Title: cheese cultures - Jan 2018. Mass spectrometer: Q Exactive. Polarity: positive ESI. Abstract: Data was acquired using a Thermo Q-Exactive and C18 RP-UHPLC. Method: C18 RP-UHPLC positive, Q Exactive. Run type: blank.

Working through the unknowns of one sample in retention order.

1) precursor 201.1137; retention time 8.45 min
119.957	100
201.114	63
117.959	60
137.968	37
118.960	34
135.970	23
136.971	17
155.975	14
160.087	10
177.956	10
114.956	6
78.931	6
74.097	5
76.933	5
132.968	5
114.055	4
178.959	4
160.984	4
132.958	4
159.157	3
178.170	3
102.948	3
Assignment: Likely inorganic or metal-containing ion. Confidence 0.80.

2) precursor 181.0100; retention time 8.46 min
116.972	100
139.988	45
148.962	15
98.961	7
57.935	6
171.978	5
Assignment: Likely inorganic or metal-containing ion. Confidence 0.80.

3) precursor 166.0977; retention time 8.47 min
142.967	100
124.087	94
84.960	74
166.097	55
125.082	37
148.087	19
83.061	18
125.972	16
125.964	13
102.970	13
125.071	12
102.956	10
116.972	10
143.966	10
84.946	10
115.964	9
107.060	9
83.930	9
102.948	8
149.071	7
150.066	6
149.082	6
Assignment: C8H12N3O+; most likely C8H11N3O as [M+H]+. No structure assigned.

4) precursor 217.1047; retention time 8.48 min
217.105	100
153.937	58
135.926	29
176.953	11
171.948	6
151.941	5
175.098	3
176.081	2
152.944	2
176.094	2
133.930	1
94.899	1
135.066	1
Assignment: Likely inorganic or metal-containing ion. A better scan would help confirm this. Confidence 0.78.

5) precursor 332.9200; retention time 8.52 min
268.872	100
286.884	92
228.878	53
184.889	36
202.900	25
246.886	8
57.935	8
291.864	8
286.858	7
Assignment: Likely inorganic or metal-containing ion. Confidence 0.80.

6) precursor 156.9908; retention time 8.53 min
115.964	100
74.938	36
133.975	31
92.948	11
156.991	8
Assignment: Likely inorganic or metal-containing ion. Confidence 0.80.

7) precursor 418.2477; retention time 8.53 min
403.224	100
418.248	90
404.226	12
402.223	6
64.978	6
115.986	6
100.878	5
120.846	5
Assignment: Best ion formula, uncertain: C26H32N3O2+. A better scan would help confirm this. Confidence 0.77.
Peaks: 403.224: C25H29N3O2+•; 418.248: C26H32N3O2+ precursor

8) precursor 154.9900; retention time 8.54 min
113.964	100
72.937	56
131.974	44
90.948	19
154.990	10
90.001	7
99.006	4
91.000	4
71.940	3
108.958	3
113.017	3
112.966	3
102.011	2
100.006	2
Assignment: Likely inorganic or metal-containing ion. Confidence 0.80.
